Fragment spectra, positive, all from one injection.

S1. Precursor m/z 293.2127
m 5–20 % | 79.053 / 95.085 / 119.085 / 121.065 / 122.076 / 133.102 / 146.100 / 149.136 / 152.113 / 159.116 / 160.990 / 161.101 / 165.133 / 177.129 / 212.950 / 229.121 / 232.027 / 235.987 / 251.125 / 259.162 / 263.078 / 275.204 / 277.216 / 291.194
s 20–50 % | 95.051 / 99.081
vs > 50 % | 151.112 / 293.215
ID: Formula candidates: C18H29O3+ (42% of fragment height). Assuming C18H29O3+: main product ions: 177.129 C12H17O+, 151.112 C10H15O+, 133.102 C10H13+, 121.065 C8H9O+, 99.081 C6H11O+, 95.085 C7H11+. RT = 4.9 min

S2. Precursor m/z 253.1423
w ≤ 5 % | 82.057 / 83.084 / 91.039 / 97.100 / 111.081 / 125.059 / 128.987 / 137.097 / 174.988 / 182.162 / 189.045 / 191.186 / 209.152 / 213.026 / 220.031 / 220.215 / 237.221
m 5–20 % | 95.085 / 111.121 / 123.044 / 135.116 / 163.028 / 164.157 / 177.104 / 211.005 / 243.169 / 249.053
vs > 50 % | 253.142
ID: Tentative composition C12H22NaO4+. This scan alone may not settle the call. RT = 5.0 min

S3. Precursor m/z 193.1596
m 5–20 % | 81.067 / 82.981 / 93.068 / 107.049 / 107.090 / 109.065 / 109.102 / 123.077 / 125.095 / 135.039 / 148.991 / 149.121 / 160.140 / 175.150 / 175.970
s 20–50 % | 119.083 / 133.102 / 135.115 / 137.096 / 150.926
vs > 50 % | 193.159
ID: Likely formula C13H20O ([M+H]+, ion C13H21O+). RT = 5.1 min

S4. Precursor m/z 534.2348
w ≤ 5 % | 77.037 / 194.088 / 308.129 / 337.112 / 351.144 / 381.231
m 5–20 % | 150.064 / 193.088 [C14H11N+•] / 307.117
s 20–50 % | 105.034 [C7H5O+]
vs > 50 % | 149.061 [C9H9O2+]
ID: Likely formula C27H32O10 ([M+NH4]+, ion C27H36NO10+). (p = 0.90). RT = 5.1 min.
Ranked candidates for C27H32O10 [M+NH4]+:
- O=C(CCCC(=O)OCCOCCOC(=O)c1ccccc1)OCCOCCOC(=O)c1ccccc1 (in silico): 0.17
- CC(CC(=O)OCCOCCOC(=O)c1ccccc1)C(=O)OCCOCCOC(=O)c1ccccc1 (in silico): 0.03
- none of these: 0.80

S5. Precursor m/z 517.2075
w ≤ 5 % | 233.075 / 307.119 / 351.144
m 5–20 % | 105.034 [C7H5O+] / 113.061 [C6H9O2+] / 150.061 / 193.088
vs > 50 % | 149.061 [C9H9O2+]
ID: Tentative composition C27H33O10+. Class: Benzene and substituted derivatives. (p = 0.90). RT = 5.1 min.
Ranked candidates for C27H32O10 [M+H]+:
- O=C(CCCC(=O)OCCOCCOC(=O)c1ccccc1)OCCOCCOC(=O)c1ccccc1 (in silico): 0.15
- CC(C)(C(=O)OCCOCCOC(=O)c1ccccc1)C(=O)OCCOCCOC(=O)c1ccccc1 (in silico): 0.03
- none of these: 0.82

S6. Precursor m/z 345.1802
w ≤ 5 % | 77.006 / 77.038 [C6H5+] / 96.089 / 118.921 / 129.936 / 148.993 / 149.943 / 158.995 / 163.032 / 174.946 / 177.023 / 197.004 / 202.105 / 212.092 / 215.028 / 229.078 / 258.119 / 263.062 / 289.122 / 304.220 / 306.981 / 326.257
m 5–20 % | 106.035 / 215.047 / 343.181
s 20–50 % | 105.033 [C7H5O+] / 163.075 [C10H11O2+]
vs > 50 % | 345.181 [C15H31NaO5P+ precursor]
ID: Tentatively butyl 3-dibutoxyphosphorylpropanoate, CCCCOC(=O)CCP(=O)(OCCCC)OCCCC (C15H31O5P, [M+Na]+). This ion alone may not settle the call. (p = 0.68). RT = 5.1 min

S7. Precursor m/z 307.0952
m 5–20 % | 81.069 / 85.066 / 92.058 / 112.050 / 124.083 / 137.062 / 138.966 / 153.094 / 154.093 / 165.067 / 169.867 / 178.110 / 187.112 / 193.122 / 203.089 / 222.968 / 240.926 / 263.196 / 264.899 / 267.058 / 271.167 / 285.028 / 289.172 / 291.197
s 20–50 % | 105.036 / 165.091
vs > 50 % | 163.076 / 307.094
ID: Tentative composition C17H16NaO4+. RT = 5.1 min

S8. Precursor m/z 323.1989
w ≤ 5 % | 80.973 [H2O3P+] / 95.085 / 107.085 / 112.990 / 117.005 / 138.004 / 139.035 / 156.016 / 179.002 / 197.011 / 212.088 / 249.124 / 252.158 / 268.138
m 5–20 % | 109.004 / 155.010 [C3H8O5P+] / 193.062 [C7H14O4P+] / 267.138 [C11H24O5P+ loss of C4H8]
s 20–50 % | 211.075 [C7H16O5P+]
vs > 50 % | 137.000 [C3H6O4P+]
ID: [M+H]+ of C15H31O5P, probably butyl 3-dibutoxyphosphorylpropanoate, CCCCOC(=O)CCP(=O)(OCCCC)OCCCC. (p = 0.70). RT = 5.1 min.
Ranked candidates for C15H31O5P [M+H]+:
- butyl 3-dibutoxyphosphorylpropanoate, CCCCOC(=O)CCP(=O)(OCCCC)OCCCC: 0.70
- none of these: 0.30

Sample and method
Species: Homo sapiens
MS platform: maXis
Preparation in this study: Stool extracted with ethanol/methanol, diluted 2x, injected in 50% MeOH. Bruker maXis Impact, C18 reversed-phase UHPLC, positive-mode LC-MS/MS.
Sample metadata: clinical group: vaginal birth; extract: 90% EtOH; treatment: antibiotic use within <6 months; material: stool
Dataset: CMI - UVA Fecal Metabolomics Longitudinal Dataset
Keywords: CMI, GNPS, Fecal, Metabolomics
MassIVE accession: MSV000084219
